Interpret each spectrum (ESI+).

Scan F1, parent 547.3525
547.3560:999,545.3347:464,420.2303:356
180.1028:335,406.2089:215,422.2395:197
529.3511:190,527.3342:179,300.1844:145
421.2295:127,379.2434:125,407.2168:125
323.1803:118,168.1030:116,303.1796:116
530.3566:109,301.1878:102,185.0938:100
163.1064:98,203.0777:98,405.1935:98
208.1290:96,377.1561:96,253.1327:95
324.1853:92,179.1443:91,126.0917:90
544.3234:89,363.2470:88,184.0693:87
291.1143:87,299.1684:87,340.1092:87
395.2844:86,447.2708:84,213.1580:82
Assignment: Low-mass fragments fit 163.1064 C6H15N2O3+, 126.0917 C7H12NO+. RT = 390 s

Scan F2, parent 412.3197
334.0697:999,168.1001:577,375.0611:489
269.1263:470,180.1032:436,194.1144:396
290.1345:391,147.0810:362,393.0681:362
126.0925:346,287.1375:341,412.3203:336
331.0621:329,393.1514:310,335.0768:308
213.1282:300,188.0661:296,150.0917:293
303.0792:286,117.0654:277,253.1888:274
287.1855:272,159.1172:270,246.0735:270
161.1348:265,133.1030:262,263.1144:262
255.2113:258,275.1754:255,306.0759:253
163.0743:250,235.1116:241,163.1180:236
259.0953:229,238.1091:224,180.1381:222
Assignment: Tentative composition C27H42NO2+. A better scan would help confirm this. Some main peaks are unassigned, so the spectrum may be mixed. RT = 352 s

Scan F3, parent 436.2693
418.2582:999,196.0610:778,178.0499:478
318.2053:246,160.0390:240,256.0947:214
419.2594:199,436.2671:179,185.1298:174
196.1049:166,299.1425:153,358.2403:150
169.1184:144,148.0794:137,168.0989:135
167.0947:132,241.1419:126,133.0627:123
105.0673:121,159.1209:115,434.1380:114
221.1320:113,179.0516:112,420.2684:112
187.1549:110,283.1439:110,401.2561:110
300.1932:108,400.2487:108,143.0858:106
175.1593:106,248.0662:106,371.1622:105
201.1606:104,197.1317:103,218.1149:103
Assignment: Tentative composition C24H38NO6+. RT = 396 s

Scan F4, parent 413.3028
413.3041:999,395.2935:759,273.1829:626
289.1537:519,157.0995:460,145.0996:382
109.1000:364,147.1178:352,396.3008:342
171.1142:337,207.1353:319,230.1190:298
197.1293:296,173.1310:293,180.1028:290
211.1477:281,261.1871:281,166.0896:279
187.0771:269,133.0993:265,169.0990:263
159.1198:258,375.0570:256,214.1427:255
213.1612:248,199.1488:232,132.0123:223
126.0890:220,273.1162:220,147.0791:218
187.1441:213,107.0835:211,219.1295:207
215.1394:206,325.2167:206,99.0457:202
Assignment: Tentative composition C27H41O3+. Some main peaks are unassigned, so the spectrum may be mixed. RT = 386 s

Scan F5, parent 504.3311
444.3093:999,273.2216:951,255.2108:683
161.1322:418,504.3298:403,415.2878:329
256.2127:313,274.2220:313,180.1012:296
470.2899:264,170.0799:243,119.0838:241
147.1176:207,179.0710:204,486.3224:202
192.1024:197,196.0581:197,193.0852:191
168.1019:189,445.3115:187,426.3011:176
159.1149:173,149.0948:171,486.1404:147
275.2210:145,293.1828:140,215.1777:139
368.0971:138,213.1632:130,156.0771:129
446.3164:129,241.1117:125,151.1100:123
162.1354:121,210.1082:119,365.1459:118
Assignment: C29H46NO6+; most likely C29H45NO6 as [M+H]+. No structure assigned. Class: Steroids and steroid derivatives. (p = 0.90). RT = 384 s.
Peak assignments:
  149.0948 C10H13O+
  161.1322 C12H17+
  168.1019 C9H14NO2+
  170.0799 C8H12NO3+
  180.1012 C10H14NO2+
  193.0852 C11H13O3+
  213.1632 C16H21+
  215.1777 C16H23+
  255.2108 C19H27+
  273.2216 C19H29O+
  275.2210 C15H31O4+
  415.2878 C29H37NO+•
  426.3011 C27H40NO3+ (C2H6O3 lost)
  444.3093 C27H42NO4+ (C2H4O2 lost)
  470.2899 C28H40NO5+ (CH6O lost)
  486.3224 C29H44NO5+ (H2O lost)
  504.3298 precursor
Chance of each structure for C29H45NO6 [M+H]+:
  0.11 CC(=O)OC1CC(C(=O)O)CNC12OC1CC3C4CCC5CC(O)CCC5(C)C4CCC3(C)C1C2C (in silico)
  0.89 none of these

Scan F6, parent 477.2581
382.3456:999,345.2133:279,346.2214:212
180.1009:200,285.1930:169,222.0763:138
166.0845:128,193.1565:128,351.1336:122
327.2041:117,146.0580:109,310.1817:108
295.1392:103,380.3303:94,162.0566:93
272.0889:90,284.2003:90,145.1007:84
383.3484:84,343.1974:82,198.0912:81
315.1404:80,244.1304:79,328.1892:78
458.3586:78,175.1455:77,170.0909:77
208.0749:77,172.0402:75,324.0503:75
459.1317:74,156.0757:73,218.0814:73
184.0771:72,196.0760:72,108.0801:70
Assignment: Tentative composition C25H37N2O7+. A better scan would help confirm this. RT = 361 s

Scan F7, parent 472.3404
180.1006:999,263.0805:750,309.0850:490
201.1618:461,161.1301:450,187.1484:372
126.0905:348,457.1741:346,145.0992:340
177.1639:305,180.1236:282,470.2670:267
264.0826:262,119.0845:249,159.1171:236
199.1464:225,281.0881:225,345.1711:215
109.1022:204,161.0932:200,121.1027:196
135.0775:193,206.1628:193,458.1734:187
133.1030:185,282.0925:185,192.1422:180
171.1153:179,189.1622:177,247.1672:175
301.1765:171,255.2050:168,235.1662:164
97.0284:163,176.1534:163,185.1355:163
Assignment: Tentative composition C29H46NO4+. Some main peaks are unassigned, so the spectrum may be mixed. RT = 389 s

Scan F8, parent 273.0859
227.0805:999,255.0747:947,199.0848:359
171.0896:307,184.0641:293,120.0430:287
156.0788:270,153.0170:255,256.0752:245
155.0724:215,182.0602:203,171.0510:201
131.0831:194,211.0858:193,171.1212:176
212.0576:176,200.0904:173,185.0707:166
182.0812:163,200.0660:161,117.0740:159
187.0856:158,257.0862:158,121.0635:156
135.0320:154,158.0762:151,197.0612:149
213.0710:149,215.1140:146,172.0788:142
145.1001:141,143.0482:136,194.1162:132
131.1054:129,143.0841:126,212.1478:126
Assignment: The ion is C14H13N2O4+. RT = 348 s

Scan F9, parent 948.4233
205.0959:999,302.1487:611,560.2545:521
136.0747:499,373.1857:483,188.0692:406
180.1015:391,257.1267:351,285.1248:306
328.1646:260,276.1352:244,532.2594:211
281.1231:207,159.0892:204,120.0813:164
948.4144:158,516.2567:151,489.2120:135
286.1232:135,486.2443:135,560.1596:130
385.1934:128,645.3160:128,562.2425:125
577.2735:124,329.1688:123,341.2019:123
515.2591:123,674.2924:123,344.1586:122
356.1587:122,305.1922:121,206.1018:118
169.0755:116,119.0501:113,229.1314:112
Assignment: Tentative composition C49H58N9O11+. (p = 0.72). RT = 348 s.
Peak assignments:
  120.0813 C8H10N+
  136.0747 C8H10NO+
  169.0755 C11H9N2+
  180.1015 C10H14NO2+
  188.0692 C11H10NO2+
  205.0959 C11H13N2O2+
  229.1314 C12H15N5+•
  257.1267 C15H17N2O2+
  302.1487 C16H20N3O3+
  305.1922 C11H25N6O4+
  328.1646 C18H22N3O3+
  344.1586 C18H22N3O4+
  948.4144 precursor

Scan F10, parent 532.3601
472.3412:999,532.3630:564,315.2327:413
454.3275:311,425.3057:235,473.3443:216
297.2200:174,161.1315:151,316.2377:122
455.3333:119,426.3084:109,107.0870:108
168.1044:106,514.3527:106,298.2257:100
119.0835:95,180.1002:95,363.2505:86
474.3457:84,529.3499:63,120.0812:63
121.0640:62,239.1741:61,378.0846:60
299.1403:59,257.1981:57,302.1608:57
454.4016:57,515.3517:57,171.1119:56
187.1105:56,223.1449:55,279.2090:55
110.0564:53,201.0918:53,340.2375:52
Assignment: Tentative composition C31H50NO6+. (p = 0.66). RT = 397 s.
Peak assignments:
  120.0812 C8H10N+
  121.0640 C8H9O+
  161.1315 C12H17+
  187.1105 C13H15O+
  279.2090 C21H27+
  297.2200 C21H29O+
  363.2505 C22H35O4+
  425.3057 C28H41O3+
  454.3275 C26H46O6+•
  472.3412 C29H46NO4+ (C2H4O2 lost)
  514.3527 C31H48NO5+ (H2O lost)
  532.3630 precursor

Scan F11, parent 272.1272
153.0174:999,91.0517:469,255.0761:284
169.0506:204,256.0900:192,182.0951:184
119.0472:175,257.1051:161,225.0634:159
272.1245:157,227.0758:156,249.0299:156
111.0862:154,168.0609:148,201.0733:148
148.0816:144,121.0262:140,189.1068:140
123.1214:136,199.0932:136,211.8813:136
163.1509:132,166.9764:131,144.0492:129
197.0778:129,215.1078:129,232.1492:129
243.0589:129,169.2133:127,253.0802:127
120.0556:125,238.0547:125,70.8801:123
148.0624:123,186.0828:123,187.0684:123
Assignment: Tentative composition C16H18NO3+. RT = 354 s

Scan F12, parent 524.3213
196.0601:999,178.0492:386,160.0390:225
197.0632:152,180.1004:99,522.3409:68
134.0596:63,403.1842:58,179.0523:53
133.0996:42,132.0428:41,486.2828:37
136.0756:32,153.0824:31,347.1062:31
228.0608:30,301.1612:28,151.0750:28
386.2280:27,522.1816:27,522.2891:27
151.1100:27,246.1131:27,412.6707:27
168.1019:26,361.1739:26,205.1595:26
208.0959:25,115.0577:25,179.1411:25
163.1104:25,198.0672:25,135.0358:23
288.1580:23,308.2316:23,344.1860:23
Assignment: Tentative composition C28H46NO8+. (p = 0.51). RT = 349 s.
Peak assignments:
  134.0596 C8H8NO+
  160.0390 C9H6NO2+
  178.0492 C9H8NO3+
  180.1004 C10H14NO2+
  196.0601 C9H10NO4+

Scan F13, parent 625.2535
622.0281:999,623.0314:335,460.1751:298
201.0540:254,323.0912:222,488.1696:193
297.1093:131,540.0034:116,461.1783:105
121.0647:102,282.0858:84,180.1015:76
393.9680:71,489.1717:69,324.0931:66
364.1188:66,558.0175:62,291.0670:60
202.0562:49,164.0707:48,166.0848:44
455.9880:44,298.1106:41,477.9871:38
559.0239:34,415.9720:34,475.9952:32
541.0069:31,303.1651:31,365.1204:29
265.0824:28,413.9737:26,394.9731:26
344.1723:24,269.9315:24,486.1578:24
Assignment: C36H37N2O8+; most likely C36H36N2O8 as [M+H]+. No structure assigned. Some main peaks are unassigned, so the spectrum may be mixed. RT = 339 s

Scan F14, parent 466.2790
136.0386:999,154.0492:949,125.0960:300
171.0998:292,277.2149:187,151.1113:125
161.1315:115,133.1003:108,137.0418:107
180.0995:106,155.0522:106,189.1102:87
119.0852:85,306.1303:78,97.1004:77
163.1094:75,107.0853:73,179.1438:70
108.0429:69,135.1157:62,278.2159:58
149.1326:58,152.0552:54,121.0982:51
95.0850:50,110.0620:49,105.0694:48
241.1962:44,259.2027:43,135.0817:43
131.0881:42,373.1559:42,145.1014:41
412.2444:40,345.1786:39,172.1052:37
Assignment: C25H40NO7+; most likely C25H39NO7 as [M+H]+. No structure assigned. (p = 0.79). RT = 355 s.
Peak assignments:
  95.0850 C7H11+
  97.1004 C7H13+
  105.0694 C8H9+
  107.0853 C8H11+
  119.0852 C9H11+
  125.0960 C8H13O+
  133.1003 C10H13+
  135.1157 C10H15+
  136.0386 C7H6NO2+
  145.1014 C11H13+
  149.1326 C11H17+
  151.1113 C10H15O+
  152.0552 C4H10NO5+
  154.0492 C7H8NO3+
  161.1315 C12H17+
  277.2149 C18H29O2+

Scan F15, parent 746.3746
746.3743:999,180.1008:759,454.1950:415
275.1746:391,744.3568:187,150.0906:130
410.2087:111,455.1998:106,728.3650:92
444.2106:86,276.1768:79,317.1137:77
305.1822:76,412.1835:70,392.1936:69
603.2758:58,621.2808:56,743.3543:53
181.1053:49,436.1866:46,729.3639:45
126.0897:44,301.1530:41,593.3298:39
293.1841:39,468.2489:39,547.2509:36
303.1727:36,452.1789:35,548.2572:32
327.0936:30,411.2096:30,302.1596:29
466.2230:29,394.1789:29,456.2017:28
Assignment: Precursor loses H2O to 728.3650. RT = 353 s

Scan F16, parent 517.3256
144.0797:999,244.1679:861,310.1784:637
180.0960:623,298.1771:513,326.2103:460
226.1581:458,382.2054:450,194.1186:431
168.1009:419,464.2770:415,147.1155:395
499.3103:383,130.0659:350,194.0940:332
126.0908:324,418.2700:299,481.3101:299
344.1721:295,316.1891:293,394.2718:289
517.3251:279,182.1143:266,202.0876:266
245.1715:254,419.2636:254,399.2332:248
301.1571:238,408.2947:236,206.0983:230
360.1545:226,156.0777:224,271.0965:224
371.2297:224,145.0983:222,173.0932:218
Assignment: Tentative composition C29H45N2O6+. (p = 0.57). RT = 369 s.
Peak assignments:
  126.0908 C7H12NO+
  144.0797 C10H10N+
  147.1155 C11H15+
  168.1009 C9H14NO2+
  194.0940 C11H14O3+•
  226.1581 C16H20N+
  244.1679 C16H22NO+
  271.0965 C16H15O4+
  298.1771 C16H26O5+•
  310.1784 C20H24NO2+
  316.1891 C19H26NO3+
  326.2103 C21H28NO2+
  344.1721 C19H24N2O4+•
  360.1545 C20H24O6+•
  394.2718 C26H36NO2+
  408.2947 C23H40N2O4+•
  418.2700 C25H38O5+•
  419.2636 C24H37NO5+•
  464.2770 C29H38NO4+ (2 H2O + NH3 lost)
  517.3251 precursor

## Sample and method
Organisms in the study include: Homo sapiens, Rattus norvegicus
Acquired on: maXis
Preparation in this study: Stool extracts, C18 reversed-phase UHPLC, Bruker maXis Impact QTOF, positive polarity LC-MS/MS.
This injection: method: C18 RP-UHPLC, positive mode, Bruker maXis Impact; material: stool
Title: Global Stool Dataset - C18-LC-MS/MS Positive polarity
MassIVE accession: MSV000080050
